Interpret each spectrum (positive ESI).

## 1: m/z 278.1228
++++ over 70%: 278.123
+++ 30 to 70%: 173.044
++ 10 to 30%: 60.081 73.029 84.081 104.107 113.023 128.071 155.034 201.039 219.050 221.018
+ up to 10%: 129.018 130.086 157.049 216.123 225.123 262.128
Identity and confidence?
Best ion formula, uncertain: C11H20NO7+. Estimated probability 0.88. Observed at 0.3 min.
Structure candidates for C11H20NO7 [M]+, most likely first: C[N+](C)(C)CCOC(=O)CC(O)(CC(=O)O)C(=O)O, p=0.30; C[N+](C)(C)CCOC(=O)C(O)(CC(=O)O)CC(=O)O, p=0.11; C[N+](C)(C)CCOC(=O)CC(C(=O)O)C(O)C(=O)O, p=0.11; C[N+](C)(C)CCOC(=O)C(O)C(CC(=O)O)C(=O)O, p=0.07; something else, p=0.41
Peak assignments: 278.123 C11H20NO7+ (precursor); 219.050 C8H11O7+ loss of C3H9N; 216.123 C10H18NO4+ loss of CH2O3; 201.039 C8H9O6+ loss of C3H11NO; 173.044 C7H9O5+ loss of C4H11NO2; 157.049 C7H9O4+ loss of C4H11NO3; 130.086 C6H12NO2+ loss of C5H8O5; 129.018 C5H5O4+ loss of C6H15NO3; 128.071 C6H10NO2+ loss of C5H10O5; 113.023 C5H5O3+ loss of C6H15NO4; 104.107 C5H14NO+ loss of C6H6O6; 84.081 C5H10N+ loss of C6H10O7; 73.029 C3H5O2+; 60.081 C3H10N+

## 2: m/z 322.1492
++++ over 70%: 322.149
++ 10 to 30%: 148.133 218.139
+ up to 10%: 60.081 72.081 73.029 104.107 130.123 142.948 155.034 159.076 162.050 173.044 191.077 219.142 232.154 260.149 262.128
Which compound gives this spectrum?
Best ion formula, uncertain: C13H24NO8+. Estimated probability 0.75. Observed at 0.3 min.
Peak assignments: 322.149 C13H24NO8+ (precursor); 262.128 C11H20NO6+ loss of C2H4O2; 260.149 C12H22NO5+ loss of CH2O3; 232.154 C11H22NO4+ loss of C2H2O4; 218.139 C10H20NO4+ loss of C3H4O4; 173.044 C7H9O5+ loss of C6H15NO3; 155.034 C7H7O4+ loss of C6H17NO4; 148.133 C7H18NO2+ loss of C6H6O6; 130.123 C7H16NO+ loss of C6H8O7; 104.107 C5H14NO+; 73.029 C3H5O2+; 72.081 C4H10N+; 60.081 C3H10N+

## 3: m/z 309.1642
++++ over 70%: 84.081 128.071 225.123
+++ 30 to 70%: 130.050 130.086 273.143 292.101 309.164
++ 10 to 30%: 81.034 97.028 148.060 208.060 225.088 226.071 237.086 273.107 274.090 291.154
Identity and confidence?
Likely fructosyl-lysine, NC(CCCCNCC(=O)C(O)C(O)C(O)CO)C(=O)O (C12H24N2O7, [M+H]+). Estimated probability 0.76. Observed at 0.3 min.
Structure candidates for C12H24N2O7 [M+H]+, most likely first: fructosyl-lysine, NC(CCCCNCC(=O)C(O)C(O)C(O)CO)C(=O)O, p=0.76; something else, p=0.24
Peak assignments: 309.164 C12H25N2O7+ (precursor); 291.154 C12H23N2O6+ loss of H2O; 273.143 C12H21N2O5+ loss of 2 H2O; 225.123 C11H17N2O3+ loss of CH8O4; 225.088 C10H13N2O4+ loss of C2H12O3; 148.060 C5H10NO4+ loss of C7H15NO3; 130.086 C6H12NO2+ (*CCCCC(N)C(=O)O); 130.050 C5H8NO3+ loss of C7H17NO4; 128.071 C6H10NO2+ loss of C6H15NO5; 97.028 C5H5O2+; 84.081 C5H10N+; 81.034 C5H5O+

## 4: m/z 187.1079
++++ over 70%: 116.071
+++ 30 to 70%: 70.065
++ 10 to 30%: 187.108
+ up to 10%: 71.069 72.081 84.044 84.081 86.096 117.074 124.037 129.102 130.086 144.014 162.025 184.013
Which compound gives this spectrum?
[M+H]+ of C8H14N2O3; probably Alanyl-proline, CC(N)C(=O)N1CCCC1C(=O)O or a near isomer. Likely class: Carboxylic acids and derivatives. Estimated probability 0.73. Observed at 0.3 min.
Structure candidates for C8H14N2O3 [M+H]+, most likely first: Alanyl-proline, CC(N)C(=O)N1CCCC1C(=O)O, p=0.73; something else, p=0.27
Peak assignments: 187.108 C8H15N2O3+ (precursor); 116.071 C5H10NO2+ loss of C3H5NO; 84.081 C5H10N+ loss of C3H5NO3; 72.081 C4H10N+ loss of C4H5NO3; 70.065 C4H8N+ loss of C4H7NO3

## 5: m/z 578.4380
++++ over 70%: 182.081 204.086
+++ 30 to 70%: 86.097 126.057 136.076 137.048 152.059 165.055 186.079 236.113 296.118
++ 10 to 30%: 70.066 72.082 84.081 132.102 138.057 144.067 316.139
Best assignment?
Small ions: 136.076 C8H10NO+, 132.102 C6H14NO2+, 86.097 C5H12N+, 84.081 C5H10N+, 72.082 C4H10N+, 70.066 C4H8N+. Possible markers: 136.076 (tyrosine immonium), 86.097 (leucine or isoleucine immonium), 70.066 (proline immonium). Observed at 0.4 min.

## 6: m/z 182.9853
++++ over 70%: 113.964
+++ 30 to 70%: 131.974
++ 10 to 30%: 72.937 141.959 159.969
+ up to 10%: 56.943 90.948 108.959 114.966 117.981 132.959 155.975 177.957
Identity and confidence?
Reads as inorganic or metal-containing ion. Estimated probability 0.80. Observed at 0.3 min.

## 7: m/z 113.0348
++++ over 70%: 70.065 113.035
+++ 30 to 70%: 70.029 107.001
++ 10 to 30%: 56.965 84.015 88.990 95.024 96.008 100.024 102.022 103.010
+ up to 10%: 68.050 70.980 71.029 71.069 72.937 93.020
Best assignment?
Ion formula C4H5N2O2+; adduct and structure open. Observed at 0.4 min.

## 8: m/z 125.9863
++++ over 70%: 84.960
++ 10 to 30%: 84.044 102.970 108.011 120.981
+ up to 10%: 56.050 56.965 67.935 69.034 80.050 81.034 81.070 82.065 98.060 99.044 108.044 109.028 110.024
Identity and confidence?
Reads as calcium adduct ion (CaC3H4NO2+). Estimated probability 0.65. Observed at 0.3 min.

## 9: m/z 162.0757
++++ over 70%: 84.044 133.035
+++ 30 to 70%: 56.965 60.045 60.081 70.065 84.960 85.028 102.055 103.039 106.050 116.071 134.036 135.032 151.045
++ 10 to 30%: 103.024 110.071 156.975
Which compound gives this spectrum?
Likely formula C6H11NO4 ([M+H]+, ion C6H12NO4+). Estimated probability 0.76. Observed at 0.4 min.
Peak assignments: 116.071 C5H10NO2+ loss of CH2O2; 106.050 C3H8NO3+ loss of C3H4O; 103.039 C4H7O3+ loss of C2H5NO; 102.055 C4H8NO2+ loss of C2H4O2; 85.028 C4H5O2+ loss of C2H7NO2; 84.044 C4H6NO+ loss of C2H6O3; 70.065 C4H8N+ loss of C2H4O4; 60.081 C3H10N+ loss of C3H2O4; 60.045 C2H6NO+ loss of C4H6O3

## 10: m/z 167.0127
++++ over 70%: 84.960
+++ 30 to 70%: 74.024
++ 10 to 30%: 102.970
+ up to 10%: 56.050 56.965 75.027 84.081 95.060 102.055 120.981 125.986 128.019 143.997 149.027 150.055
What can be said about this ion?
Reads as calcium adduct ion (CaC5H7N2O2+). This scan alone may not settle the call. Estimated probability 0.87. Observed at 0.4 min.

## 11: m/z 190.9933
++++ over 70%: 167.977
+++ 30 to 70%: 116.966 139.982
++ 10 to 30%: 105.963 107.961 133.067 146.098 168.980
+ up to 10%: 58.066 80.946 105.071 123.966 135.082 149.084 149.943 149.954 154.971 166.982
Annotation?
Reads as inorganic or metal-containing ion. Estimated probability 0.80. Observed at 0.2 min.

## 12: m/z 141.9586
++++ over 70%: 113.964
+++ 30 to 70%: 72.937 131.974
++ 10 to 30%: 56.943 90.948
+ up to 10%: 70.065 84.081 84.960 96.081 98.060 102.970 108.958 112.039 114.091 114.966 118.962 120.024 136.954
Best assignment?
Reads as iron adduct ion (FeC3H4NO2+). Estimated probability 0.97. Observed at 0.3 min.

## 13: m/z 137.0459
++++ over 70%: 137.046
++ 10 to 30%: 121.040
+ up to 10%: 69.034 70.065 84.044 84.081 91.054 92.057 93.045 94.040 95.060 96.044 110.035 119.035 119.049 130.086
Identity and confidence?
Likely formula C5H4N4O ([M+H]+, ion C5H5N4O+). Observed at 0.3 min.

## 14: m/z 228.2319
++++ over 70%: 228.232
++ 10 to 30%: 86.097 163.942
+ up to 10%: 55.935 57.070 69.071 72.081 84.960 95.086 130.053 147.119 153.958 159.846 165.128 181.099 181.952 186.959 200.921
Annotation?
Best ion formula, uncertain: C14H30NO+. This scan alone may not settle the call. Observed at 0.2 min.

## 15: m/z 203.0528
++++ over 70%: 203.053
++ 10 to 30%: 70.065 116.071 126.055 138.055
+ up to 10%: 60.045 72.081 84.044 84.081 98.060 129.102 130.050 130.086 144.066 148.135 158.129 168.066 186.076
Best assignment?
Small ions: 130.050 C5H8NO3+, 84.044 C4H6NO+, 60.045 C2H6NO+. Possible markers: 84.044 (glutamate or glutamine fragment). Observed at 0.3 min.

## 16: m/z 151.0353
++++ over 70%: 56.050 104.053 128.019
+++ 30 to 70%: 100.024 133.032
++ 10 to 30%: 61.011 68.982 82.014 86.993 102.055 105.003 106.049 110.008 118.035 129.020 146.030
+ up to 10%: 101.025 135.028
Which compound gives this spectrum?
Reads as magnesium adduct ion (MgC5H7N2O2+). This scan alone may not settle the call. Estimated probability 0.77. Observed at 0.3 min.

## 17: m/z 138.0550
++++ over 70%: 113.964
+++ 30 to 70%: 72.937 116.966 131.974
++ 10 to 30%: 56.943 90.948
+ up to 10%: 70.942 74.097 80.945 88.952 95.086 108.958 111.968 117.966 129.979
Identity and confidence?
Best ion formula, uncertain: C7H8NO2+. Some main peaks are unassigned, so the spectrum may be mixed. Observed at 0.2 min.

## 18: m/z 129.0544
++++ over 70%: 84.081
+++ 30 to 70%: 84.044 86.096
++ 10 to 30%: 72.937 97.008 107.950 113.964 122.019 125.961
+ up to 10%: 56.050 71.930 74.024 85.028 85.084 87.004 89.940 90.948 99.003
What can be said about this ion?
Small ions: 85.028 C4H5O2+, 84.044 C4H6NO+, 74.024 C2H4NO2+. Possible markers: 84.044 (glutamate or glutamine fragment). Observed at 0.3 min.

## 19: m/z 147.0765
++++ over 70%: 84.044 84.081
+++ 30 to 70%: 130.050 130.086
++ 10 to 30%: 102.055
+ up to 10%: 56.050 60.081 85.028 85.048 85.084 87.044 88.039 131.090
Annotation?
Likely Glutamine, NC(=O)CCC(N)C(=O)O (C5H10N2O3, [M+H]+). Estimated probability 0.88. Observed at 0.4 min.
Structure candidates for C5H10N2O3 [M+H]+, most likely first: Glutamine, NC(=O)CCC(N)C(=O)O, p=0.88; something else, p=0.12
Peak assignments: 130.050 C5H8NO3+ loss of NH3; 102.055 C4H8NO2+ loss of CH3NO; 88.039 C3H6NO2+ loss of C2H5NO; 84.044 C4H6NO+ loss of CH5NO2; 60.081 C3H10N+ loss of C2HNO3

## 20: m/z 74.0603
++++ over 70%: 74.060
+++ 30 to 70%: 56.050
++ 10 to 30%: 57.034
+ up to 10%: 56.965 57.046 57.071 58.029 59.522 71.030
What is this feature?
Likely formula C3H7NO ([M+H]+, ion C3H8NO+). Estimated probability 0.98. Observed at 0.3 min.
Structure candidates for C3H7NO [M+H]+, most likely first: Aminoacetone, CC(=O)CN, p=0.26; Propanamide, CCC(N)=O, p=0.04; 3-Aminopropanal, NCCC=O, p=0.03; something else, p=0.67
Peak assignments: 74.060 C3H8NO+ (precursor); 58.029 C2H4NO+ loss of CH4; 57.034 C3H5O+ loss of NH3; 56.050 C3H6N+ loss of H2O

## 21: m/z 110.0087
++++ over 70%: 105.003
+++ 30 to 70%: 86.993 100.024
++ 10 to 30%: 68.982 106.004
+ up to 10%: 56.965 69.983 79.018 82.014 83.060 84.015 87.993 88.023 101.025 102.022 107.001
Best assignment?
Reads as magnesium adduct ion (MgC3H4NO2+). Estimated probability 0.96. Observed at 0.4 min.

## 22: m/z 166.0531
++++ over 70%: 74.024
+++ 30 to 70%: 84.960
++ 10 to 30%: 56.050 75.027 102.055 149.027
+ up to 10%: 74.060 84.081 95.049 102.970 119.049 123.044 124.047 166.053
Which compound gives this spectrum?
Likely Methionine sulfoxide, C[S+]([O-])CCC(N)C(=O)O (C5H11NO3S, [M+H]+). Estimated probability 0.81. Observed at 0.3 min.
Structure candidates for C5H11NO3S [M+H]+, most likely first: Methionine sulfoxide, C[S+]([O-])CCC(N)C(=O)O, p=0.81; something else, p=0.19
Peak assignments: 166.053 C5H12NO3S+ (precursor); 149.027 C5H9O3S+ loss of NH3; 102.055 C4H8NO2+ (*CCC(N)C(=O)O); 74.024 C2H4NO2+ loss of C3H8OS; 56.050 C3H6N+ loss of C2H6O3S

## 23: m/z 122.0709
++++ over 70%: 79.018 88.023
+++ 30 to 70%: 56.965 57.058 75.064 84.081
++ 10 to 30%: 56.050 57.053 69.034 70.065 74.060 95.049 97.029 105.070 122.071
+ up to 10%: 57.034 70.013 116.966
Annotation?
Best ion formula, uncertain: C6H8N3+. The call may need more than this one scan. Some main peaks are unassigned, so the spectrum may be mixed. Observed at 0.3 min.

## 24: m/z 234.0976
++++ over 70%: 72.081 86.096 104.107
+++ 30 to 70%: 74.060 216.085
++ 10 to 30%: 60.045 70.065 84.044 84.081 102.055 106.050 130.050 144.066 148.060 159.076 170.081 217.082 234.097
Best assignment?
Likely formula C9H15NO6 ([M+H]+, ion C9H16NO6+). This scan alone may not settle the call. Estimated probability 0.70. Observed at 0.3 min.
Structure candidates for C9H15NO6 [M+H]+, most likely first: CC(O)C(NC(=O)CCCC(=O)O)C(=O)O (in silico), p=0.07; CC(O)CC(=O)C(=O)NC(C(=O)O)C(C)O (in silico), p=0.03; something else, p=0.90
Peak assignments: 234.097 C9H16NO6+ (precursor); 170.081 C8H12NO3+ loss of CH2O2 + H2O; 148.060 C5H10NO4+ loss of C4H6O2; 144.066 C6H10NO3+ loss of C3H6O3; 130.050 C5H8NO3+ loss of C4H8O3; 106.050 C3H8NO3+ loss of C6H8O3; 104.107 C5H14NO+ loss of C4H2O5; 102.055 C4H8NO2+ loss of C5H8O4; 86.096 C5H12N+ loss of C4H4O6; 84.081 C5H10N+ loss of C4H6O6; 84.044 C4H6NO+ loss of C5H10O5; 74.060 C3H8NO+ loss of C6H8O5; 72.081 C4H10N+ loss of C5H6O6; 70.065 C4H8N+ loss of C5H8O6; 60.045 C2H6NO+ loss of C7H10O5

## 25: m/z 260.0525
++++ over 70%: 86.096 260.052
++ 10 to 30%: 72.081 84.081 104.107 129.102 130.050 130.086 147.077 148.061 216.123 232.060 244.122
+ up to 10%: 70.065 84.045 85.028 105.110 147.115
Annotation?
Best ion formula, uncertain: C8H15KNO6+. This ion alone may not settle the call. Estimated probability 0.53. Observed at 0.3 min.
Peak assignments: 260.052 C8H15KNO6+ (precursor); 148.061 C5H10NO4+ loss of C3H5KO2; 130.086 C6H12NO2+ loss of C2H3KO4; 130.050 C5H8NO3+ loss of C3H7KO3; 104.107 C5H14NO+ loss of C3HKO5; 86.096 C5H12N+ loss of C3H3KO6; 85.028 C4H5O2+ loss of C4H10KNO4; 84.081 C5H10N+ loss of C3H5KO6; 84.045 C4H6NO+ loss of C4H9KO5; 72.081 C4H10N+ loss of C4H5KO6; 70.065 C4H8N+ loss of C4H7KO6

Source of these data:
Sample origin: Mus musculus
MS platform: Q-Exactive
Preparation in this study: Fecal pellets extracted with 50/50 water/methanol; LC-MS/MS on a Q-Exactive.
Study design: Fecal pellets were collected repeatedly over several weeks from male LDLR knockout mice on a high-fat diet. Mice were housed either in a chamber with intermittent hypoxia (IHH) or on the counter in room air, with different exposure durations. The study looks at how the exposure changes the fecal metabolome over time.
Treatment: intermittent hypoxia (IHH)
Setting: In chamber
Dose: 8 weeks
Extract: 50/50 water/methanol
Time: collection 14
Genotype: LDLR knockout
Material: feces
Cage: 2
Medium: high-fat diet
Latitude and longitude as deposited: 32.84 N, 117.26 W
Dataset: Mouse Fecal Metabolites
